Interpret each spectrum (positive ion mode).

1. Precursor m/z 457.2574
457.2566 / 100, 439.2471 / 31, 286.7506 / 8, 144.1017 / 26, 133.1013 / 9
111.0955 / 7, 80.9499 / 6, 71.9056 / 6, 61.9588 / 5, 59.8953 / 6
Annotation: Ion formula probably C25H38NaO6+. A better scan would help confirm this. Elutes at 4.2 min.

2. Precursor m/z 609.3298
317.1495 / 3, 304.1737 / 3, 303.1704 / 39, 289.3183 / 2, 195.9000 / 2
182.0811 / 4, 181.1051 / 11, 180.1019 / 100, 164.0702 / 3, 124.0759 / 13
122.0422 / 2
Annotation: Ion formula probably C33H45N4O7+. Class: Tetrapyrroles and derivatives. Elutes at 4.2 min.
Fragment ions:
  m/z 124.0759 C7H10NO+
  m/z 180.1019 C10H14NO2+
  m/z 303.1704 C17H23N2O3+

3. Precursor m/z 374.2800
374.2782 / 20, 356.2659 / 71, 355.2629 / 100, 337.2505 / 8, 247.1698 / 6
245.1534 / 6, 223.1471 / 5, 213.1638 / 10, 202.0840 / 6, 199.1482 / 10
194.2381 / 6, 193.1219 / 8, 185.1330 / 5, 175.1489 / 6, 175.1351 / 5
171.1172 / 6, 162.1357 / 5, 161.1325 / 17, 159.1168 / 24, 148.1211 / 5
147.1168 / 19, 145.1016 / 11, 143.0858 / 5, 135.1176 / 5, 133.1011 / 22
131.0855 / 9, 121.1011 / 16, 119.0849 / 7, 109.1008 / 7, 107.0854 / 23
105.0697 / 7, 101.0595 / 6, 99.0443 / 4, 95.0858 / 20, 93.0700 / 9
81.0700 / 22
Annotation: By mass alone: 171.1172 C13H15+, 161.1325 C12H17+, 159.1168 C12H15+, 147.1168 C11H15+, 145.1016 C11H13+, 133.1011 C10H13+, 131.0855 C10H11+, 121.1011 C9H13+, 109.1008 C8H13+, 107.0854 C8H11+, 105.0697 C8H9+, 101.0595 C5H9O2+, 95.0858 C7H11+, 93.0700 C7H9+, 81.0700 C6H9+. Elutes at 4.3 min.

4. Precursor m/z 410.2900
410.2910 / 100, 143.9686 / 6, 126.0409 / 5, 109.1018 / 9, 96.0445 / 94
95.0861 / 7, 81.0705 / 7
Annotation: Composition C23H40NO5+; not identified further. A better scan would help confirm this. Elutes at 4.4 min.
Fragment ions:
  m/z 81.0705 C6H9+
  m/z 95.0861 C7H11+
  m/z 96.0445 C5H6NO+
  m/z 109.1018 C8H13+
  m/z 410.2910 C23H40NO5+ precursor

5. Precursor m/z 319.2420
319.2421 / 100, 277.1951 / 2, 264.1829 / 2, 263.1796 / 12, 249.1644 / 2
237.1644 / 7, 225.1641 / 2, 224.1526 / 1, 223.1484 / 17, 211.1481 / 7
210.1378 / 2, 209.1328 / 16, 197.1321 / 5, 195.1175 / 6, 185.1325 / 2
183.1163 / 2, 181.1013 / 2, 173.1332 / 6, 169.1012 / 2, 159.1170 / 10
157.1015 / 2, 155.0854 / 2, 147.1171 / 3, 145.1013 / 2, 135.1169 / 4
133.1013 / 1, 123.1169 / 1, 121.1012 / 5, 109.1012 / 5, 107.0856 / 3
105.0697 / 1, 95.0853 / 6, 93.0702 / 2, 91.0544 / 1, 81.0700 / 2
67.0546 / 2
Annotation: Ion formula probably C24H31+. A better scan would help confirm this. Elutes at 4.5 min.
Fragment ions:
  m/z 67.0546 C5H7+
  m/z 81.0700 C6H9+
  m/z 91.0544 C7H7+
  m/z 93.0702 C7H9+
  m/z 95.0853 C7H11+
  m/z 105.0697 C8H9+
  m/z 107.0856 C8H11+
  m/z 109.1012 C8H13+
  m/z 121.1012 C9H13+
  m/z 123.1169 C9H15+
  m/z 133.1013 C10H13+
  m/z 135.1169 C10H15+
  m/z 145.1013 C11H13+
  m/z 147.1171 C11H15+
  m/z 155.0854 C12H11+
  m/z 157.1015 C12H13+
  m/z 159.1170 C12H15+
  m/z 169.1012 C13H13+
  m/z 173.1332 C13H17+
  m/z 181.1013 C14H13+
  m/z 183.1163 C14H15+
  m/z 185.1325 C14H17+
  m/z 195.1175 C15H15+
  m/z 197.1321 C15H17+
  m/z 209.1328 C16H17+
  m/z 211.1481 C16H19+
  m/z 223.1484 C17H19+ (loss of C7H12)
  m/z 225.1641 C17H21+ (loss of C7H10)
  m/z 237.1644 C18H21+ (loss of C6H10)
  m/z 249.1644 C19H21+ (loss of C5H10)
  m/z 263.1796 C20H23+ (loss of C4H8)
  m/z 277.1951 C21H25+ (loss of C3H6)
  m/z 319.2421 C24H31+ precursor

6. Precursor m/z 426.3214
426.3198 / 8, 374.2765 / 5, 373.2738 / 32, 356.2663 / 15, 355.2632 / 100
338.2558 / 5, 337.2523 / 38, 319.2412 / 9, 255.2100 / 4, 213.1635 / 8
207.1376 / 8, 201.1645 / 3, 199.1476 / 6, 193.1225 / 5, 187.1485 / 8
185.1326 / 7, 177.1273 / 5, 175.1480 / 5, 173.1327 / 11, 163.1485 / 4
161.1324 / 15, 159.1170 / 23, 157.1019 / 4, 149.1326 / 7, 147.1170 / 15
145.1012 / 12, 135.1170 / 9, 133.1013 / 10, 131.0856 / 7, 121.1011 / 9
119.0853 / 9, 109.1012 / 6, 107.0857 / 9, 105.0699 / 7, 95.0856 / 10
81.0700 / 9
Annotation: Likely Muricholic acid, CC(CCC(=O)O)C1CCC2C3C(O)C(O)C4CC(O)CCC4(C)C3CCC12C (C24H40O5, [M+NH4]+). Class: Steroids and steroid derivatives. Elutes at 4.5 min.
Ranked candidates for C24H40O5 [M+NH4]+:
  Muricholic acid, CC(CCC(=O)O)C1CCC2C3C(O)C(O)C4CC(O)CCC4(C)C3CCC12C 0.73
  CC(CCC(=O)O)C1CCC2C3C(O)CC4CC(O)CCC4(C)C3C(O)CC12C 0.05
  something else 0.22
Fragment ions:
  m/z 81.0700 C6H9+
  m/z 95.0856 C7H11+
  m/z 105.0699 C8H9+
  m/z 107.0857 C8H11+
  m/z 109.1012 C8H13+
  m/z 119.0853 C9H11+
  m/z 121.1011 C9H13+
  m/z 131.0856 C10H11+
  m/z 133.1013 C10H13+
  m/z 135.1170 C10H15+
  m/z 145.1012 C11H13+
  m/z 147.1170 C11H15+
  m/z 149.1326 C11H17+
  m/z 157.1019 C12H13+
  m/z 159.1170 C12H15+
  m/z 161.1324 C12H17+
  m/z 163.1485 C12H19+
  m/z 173.1327 C13H17+
  m/z 175.1480 C13H19+
  m/z 177.1273 C12H17O+
  m/z 185.1326 C14H17+
  m/z 187.1485 C14H19+
  m/z 193.1225 C12H17O2+
  m/z 199.1476 C15H19+
  m/z 207.1376 C13H19O2+
  m/z 213.1635 C16H21+
  m/z 337.2523 C24H33O+ (loss of H11NO4)
  m/z 355.2632 C24H35O2+ (loss of H9NO3)
  m/z 373.2738 C24H37O3+ (loss of 2 H2O + NH3)
  m/z 426.3198 C24H44NO5+ precursor

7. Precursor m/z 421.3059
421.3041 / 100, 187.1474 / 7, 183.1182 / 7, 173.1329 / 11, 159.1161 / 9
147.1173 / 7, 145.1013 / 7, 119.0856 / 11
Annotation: Ion formula probably C24H41N2O4+. Elutes at 4.6 min.
Ranked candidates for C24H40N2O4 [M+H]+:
  CC(CCC(=O)O)C1CCC2C3C(CC(O)C12C)C1(C)CCC(O)CC1CC31NN1 0.07
  something else 0.93
Fragment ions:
  m/z 119.0856 C9H11+
  m/z 145.1013 C11H13+
  m/z 147.1173 C11H15+
  m/z 159.1161 C12H15+
  m/z 173.1329 C13H17+
  m/z 187.1474 C14H19+
  m/z 421.3041 C24H41N2O4+ precursor

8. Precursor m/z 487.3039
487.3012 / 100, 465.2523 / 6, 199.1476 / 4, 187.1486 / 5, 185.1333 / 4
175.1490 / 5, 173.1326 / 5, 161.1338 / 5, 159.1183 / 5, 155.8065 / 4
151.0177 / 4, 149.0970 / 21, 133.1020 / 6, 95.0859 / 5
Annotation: By mass alone: 173.1326 C13H17+, 95.0859 C7H11+. Elutes at 4.6 min.

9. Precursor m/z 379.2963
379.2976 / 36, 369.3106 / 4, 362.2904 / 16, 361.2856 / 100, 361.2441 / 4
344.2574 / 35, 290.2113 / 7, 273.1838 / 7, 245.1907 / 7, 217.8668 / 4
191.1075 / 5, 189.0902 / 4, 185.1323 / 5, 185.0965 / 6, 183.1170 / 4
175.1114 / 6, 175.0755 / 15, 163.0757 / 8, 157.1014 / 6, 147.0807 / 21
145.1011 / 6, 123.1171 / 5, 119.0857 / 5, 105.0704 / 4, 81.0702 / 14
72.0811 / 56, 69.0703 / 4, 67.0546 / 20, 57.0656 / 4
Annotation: Likely formula C22H38N2O3 ([M+H]+, ion C22H39N2O3+). Elutes at 4.6 min.
Fragment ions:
  m/z 67.0546 C5H7+
  m/z 69.0703 C5H9+
  m/z 72.0811 C4H10N+
  m/z 81.0702 C6H9+
  m/z 105.0704 C8H9+
  m/z 119.0857 C9H11+
  m/z 123.1171 C9H15+
  m/z 145.1011 C11H13+
  m/z 147.0807 C10H11O+
  m/z 157.1014 C12H13+
  m/z 163.0757 C10H11O2+
  m/z 175.0755 C11H11O2+
  m/z 175.1114 C12H15O+
  m/z 185.0965 C13H13O+
  m/z 185.1323 C14H17+
  m/z 191.1075 C12H15O2+
  m/z 245.1907 C17H25O+
  m/z 290.2113 C18H28NO2+ (loss of C4H11NO)
  m/z 344.2574 C22H34NO2+ (loss of H2O + NH3)
  m/z 361.2856 C22H37N2O2+ (loss of H2O)
  m/z 379.2976 C22H39N2O3+ precursor

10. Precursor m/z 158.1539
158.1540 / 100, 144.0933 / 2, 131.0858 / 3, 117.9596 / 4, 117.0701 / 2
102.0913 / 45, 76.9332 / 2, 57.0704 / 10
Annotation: Likely formula C9H19NO ([M+H]+, ion C9H20NO+). A better scan would help confirm this. Elutes at 4.6 min.
Fragment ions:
  m/z 57.0704 C4H9+
  m/z 102.0913 C5H12NO+ (loss of C4H8)
  m/z 158.1540 C9H20NO+ precursor

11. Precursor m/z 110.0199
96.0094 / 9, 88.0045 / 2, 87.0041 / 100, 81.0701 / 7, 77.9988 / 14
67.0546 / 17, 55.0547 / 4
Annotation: Likely magnesium adduct ion: MgC2H4N3O+. A better scan would help confirm this. Elutes at 4.6 min.

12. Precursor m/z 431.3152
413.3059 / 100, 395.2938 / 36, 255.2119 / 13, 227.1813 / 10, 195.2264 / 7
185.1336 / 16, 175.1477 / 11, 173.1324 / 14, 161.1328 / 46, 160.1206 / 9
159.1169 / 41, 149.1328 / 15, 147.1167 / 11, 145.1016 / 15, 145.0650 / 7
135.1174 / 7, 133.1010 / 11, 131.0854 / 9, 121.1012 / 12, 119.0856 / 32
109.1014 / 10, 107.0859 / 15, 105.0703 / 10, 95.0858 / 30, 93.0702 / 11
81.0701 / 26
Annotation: [M+H-2H2O]+ of C27H46O6; probably CC(CCCC(CO)C(=O)O)C1CCC2C3C(O)CC4CC(O)CCC4(C)C3CC(O)C12C or a near isomer. Class: Steroids and steroid derivatives. Elutes at 4.6 min.
Ranked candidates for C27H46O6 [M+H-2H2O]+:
  CC(CCCC(CO)C(=O)O)C1CCC2C3C(O)CC4CC(O)CCC4(C)C3CC(O)C12C 0.31
  CC(CCC(O)C(C)C(=O)O)C1CCC2C3C(O)CC4CC(O)CCC4(C)C3CC(O)C12C 0.07
  CC(CC(O)CC(C)C1CCC2C3C(O)CC4CC(O)CCC4(C)C3CC(O)C12C)C(=O)O 0.04
  something else 0.58
Fragment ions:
  m/z 81.0701 C6H9+
  m/z 93.0702 C7H9+
  m/z 95.0858 C7H11+
  m/z 105.0703 C8H9+
  m/z 107.0859 C8H11+
  m/z 109.1014 C8H13+
  m/z 119.0856 C9H11+
  m/z 121.1012 C9H13+
  m/z 131.0854 C10H11+
  m/z 133.1010 C10H13+
  m/z 135.1174 C10H15+
  m/z 145.0650 C10H9O+
  m/z 145.1016 C11H13+
  m/z 147.1167 C11H15+
  m/z 149.1328 C11H17+
  m/z 159.1169 C12H15+
  m/z 161.1328 C12H17+
  m/z 173.1324 C13H17+
  m/z 175.1477 C13H19+
  m/z 395.2938 C27H39O2+ (loss of 2 H2O)
  m/z 413.3059 C27H41O3+ (loss of H2O)

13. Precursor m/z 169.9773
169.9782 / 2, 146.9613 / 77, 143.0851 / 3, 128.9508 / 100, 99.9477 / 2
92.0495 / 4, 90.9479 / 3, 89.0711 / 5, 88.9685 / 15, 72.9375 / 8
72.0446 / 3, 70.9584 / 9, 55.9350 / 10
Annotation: Reads as inorganic or metal-containing ion. Elutes at 4.6 min.

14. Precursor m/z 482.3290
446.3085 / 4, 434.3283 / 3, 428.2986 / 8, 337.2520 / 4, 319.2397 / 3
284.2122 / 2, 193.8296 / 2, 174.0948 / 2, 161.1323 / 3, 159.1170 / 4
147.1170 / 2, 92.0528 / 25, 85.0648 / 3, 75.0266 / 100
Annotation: [M+H]+ of C27H47NO4S; best candidate, uncertain: CSCCNC(=O)CCC(C)C1CCC2C3C(O)C(O)C4CC(O)CCC4(C)C3CCC12C. Class: Steroids and steroid derivatives. Elutes at 4.7 min.
Ranked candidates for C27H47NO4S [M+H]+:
  CSCCNC(=O)CCC(C)C1CCC2C3C(O)C(O)C4CC(O)CCC4(C)C3CCC12C 0.56
  CSCCNC(=O)CCC(C)C1CCC2C3C(O)CC4CC(O)CCC4(C)C3CC(O)C12C 0.17
  something else 0.27
Fragment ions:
  m/z 75.0266 C3H7S+
  m/z 92.0528 C3H10NS+
  m/z 159.1170 C12H15+
  m/z 337.2520 C24H33O+
  m/z 428.2986 C27H42NOS+ (loss of 3 H2O)

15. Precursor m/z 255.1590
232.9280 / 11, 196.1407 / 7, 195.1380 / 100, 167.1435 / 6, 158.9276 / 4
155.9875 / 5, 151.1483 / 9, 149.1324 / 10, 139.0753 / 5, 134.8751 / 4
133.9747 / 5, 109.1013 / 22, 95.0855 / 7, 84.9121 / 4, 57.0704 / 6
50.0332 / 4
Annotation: Likely formula C14H22O4 ([M+H]+, ion C14H23O4+). Elutes at 4.8 min.
Fragment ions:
  m/z 57.0704 C4H9+
  m/z 95.0855 C7H11+
  m/z 109.1013 C8H13+
  m/z 139.0753 C8H11O2+
  m/z 149.1324 C11H17+
  m/z 151.1483 C11H19+
  m/z 167.1435 C11H19O+ (loss of C3H4O3)
  m/z 195.1380 C12H19O2+ (loss of C2H4O2)

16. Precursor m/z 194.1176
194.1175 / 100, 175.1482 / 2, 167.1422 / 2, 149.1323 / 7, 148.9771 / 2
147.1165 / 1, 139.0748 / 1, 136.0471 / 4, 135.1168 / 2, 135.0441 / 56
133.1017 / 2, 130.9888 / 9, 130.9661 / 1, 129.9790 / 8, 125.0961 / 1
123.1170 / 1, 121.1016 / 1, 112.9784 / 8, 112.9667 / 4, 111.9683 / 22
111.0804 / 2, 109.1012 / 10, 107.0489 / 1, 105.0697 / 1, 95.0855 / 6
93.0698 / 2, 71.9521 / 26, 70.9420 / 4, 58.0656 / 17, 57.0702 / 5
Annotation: Likely formula C11H16NO2 ([M]+, ion C11H16NO2+). Elutes at 4.8 min.
Ranked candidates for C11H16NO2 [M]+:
  (4-carboxyphenyl)methyl-trimethylazanium, C[N+](C)(C)Cc1ccc(C(=O)O)cc1 0.48
  (3-carboxyphenyl)methyl-trimethylazanium, C[N+](C)(C)Cc1cccc(C(=O)O)c1 0.03
  something else 0.49
Fragment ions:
  m/z 57.0702 C4H9+
  m/z 58.0656 C3H8N+
  m/z 95.0855 C7H11+ (loss of C4H5NO2)
  m/z 109.1012 C8H13+ (loss of C3H3NO2)
  m/z 111.0804 C7H11O+ (loss of C4H5NO)
  m/z 135.0441 C8H7O2+ (loss of C3H9N)
  m/z 194.1175 C11H16NO2+ precursor

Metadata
Organism or sample type: Rattus
Instrument: Q Exactive
Preparation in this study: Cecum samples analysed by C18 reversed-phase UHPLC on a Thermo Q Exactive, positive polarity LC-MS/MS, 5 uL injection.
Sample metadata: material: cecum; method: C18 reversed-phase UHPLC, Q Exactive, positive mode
Data set: SEED - Rat Cecum
